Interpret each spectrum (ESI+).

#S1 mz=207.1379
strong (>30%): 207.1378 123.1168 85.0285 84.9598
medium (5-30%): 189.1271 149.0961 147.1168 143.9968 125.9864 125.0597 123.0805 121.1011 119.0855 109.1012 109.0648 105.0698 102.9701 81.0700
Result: Mass differences fit H2O to 189.1271, C2H4O2 to 147.1168. Assigned ions: 123.1168 C9H15+, 85.0285 C4H5O2+. Likely formula C13H18O2 ([M+H]+, ion C13H19O2+). (p = 0.88). Retention 2.0 min.

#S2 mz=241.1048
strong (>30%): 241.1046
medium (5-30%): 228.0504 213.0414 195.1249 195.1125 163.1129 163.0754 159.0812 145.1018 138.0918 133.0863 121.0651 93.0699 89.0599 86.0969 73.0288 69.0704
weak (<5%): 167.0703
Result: Low-mass fragments fit 138.0918 C8H12NO+, 89.0599 C4H9O2+, 86.0969 C5H12N+, 73.0288 C3H5O2+, 69.0704 C5H9+. Often a marker: 89.0599 (polyethylene glycol unit), 86.0969 (leucine or isoleucine immonium); isomers are possible. Formula: undetermined. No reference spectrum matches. Retention 1.9 min.

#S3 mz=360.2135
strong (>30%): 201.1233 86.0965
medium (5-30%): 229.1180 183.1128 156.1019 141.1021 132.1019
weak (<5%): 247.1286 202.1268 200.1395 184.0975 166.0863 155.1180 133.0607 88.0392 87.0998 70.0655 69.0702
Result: Assigned ions: 229.1180 C10H17N2O4+, 201.1233 C9H17N2O3+, 183.1128 C9H15N2O2+, 156.1019 C8H14NO2+, 132.1019 C6H14NO2+, 86.0965 C5H12N+. [M+H]+ of C16H29N3O6; a weak lead is Leu-Asp-Ile, CCC(C)C(NC(=O)C(CC(=O)O)NC(=O)C(N)CC(C)C)C(=O)O or something close to it. (p = 0.51). Retention 2.0 min.
Ranked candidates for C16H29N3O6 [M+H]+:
- Ile-Asp-Ile, CCC(C)C(N)C(=O)NC(CC(=O)O)C(=O)NC(C(=O)O)C(C)CC 13%
- Leu-Asp-Ile, CCC(C)C(NC(=O)C(CC(=O)O)NC(=O)C(N)CC(C)C)C(=O)O 8%
- Ile-Asp-Leu, CCC(C)C(N)C(=O)NC(CC(=O)O)C(=O)NC(CC(C)C)C(=O)O 6%
- Leu-Asp-Leu, CC(C)CC(N)C(=O)NC(CC(=O)O)C(=O)NC(CC(C)C)C(=O)O 6%
- not listed 67%

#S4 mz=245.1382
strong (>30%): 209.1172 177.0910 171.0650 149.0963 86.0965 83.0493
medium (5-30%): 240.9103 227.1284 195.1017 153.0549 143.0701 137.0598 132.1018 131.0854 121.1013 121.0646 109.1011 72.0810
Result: Mass differences fit 2 H2O to 209.1172. Low-mass fragments fit 121.1013 C9H13+, 109.1011 C8H13+, 86.0965 C5H12N+, 83.0493 C5H7O+, 72.0810 C4H10N+. Often a marker: 86.0965 (leucine or isoleucine immonium); isomers are possible. Formula: undetermined. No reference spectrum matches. Retention 1.9 min.

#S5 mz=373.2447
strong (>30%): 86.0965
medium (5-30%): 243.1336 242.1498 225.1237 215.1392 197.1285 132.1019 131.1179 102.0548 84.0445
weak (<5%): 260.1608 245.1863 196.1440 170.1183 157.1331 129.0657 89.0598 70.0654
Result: Main product ions: 132.1019 C6H14NO2+, 86.0965 C5H12N+. [M+H]+ of C17H32N4O5; a weak lead is Gln-Leu-Ile, CCC(C)C(NC(=O)C(CC(C)C)NC(=O)C(N)CCC(N)=O)C(=O)O or something close to it. Likely class: Carboxylic acids and derivatives. (p = 0.51). Retention 2.0 min.

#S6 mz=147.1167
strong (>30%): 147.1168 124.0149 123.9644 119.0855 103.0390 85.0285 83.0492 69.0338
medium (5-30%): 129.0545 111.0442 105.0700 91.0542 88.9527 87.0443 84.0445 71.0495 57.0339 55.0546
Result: Mass differences fit C2H4 to 119.0855, C3H6 to 105.0700, C4H8 to 91.0542. Tentative composition C11H15+. May be an in-source fragment. Some main peaks are unassigned, so the spectrum may be mixed. Retention 2.0 min.

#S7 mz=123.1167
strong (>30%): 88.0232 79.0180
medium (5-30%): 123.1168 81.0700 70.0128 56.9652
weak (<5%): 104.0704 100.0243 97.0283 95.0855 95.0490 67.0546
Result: Mass differences fit C3H6 to 81.0700. Tentative composition C9H15+. Some main peaks are unassigned, so the spectrum may be mixed. Retention 2.0 min.

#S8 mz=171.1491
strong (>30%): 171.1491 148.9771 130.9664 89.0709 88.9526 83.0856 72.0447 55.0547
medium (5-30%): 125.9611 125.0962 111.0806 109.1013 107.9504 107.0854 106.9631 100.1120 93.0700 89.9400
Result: Main product ions: 89.0709 C3H9N2O+, 83.0856 C6H11+, 55.0547 C4H7+. Tentative composition C9H19N2O+. (p = 0.88). Retention 1.9 min.

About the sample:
Source given for the study: environmental samples
Instrument: Q Exactive
Preparation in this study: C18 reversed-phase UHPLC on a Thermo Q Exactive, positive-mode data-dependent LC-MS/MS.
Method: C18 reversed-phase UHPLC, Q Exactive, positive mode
Study: EMP 500 Metabolomics
Accession: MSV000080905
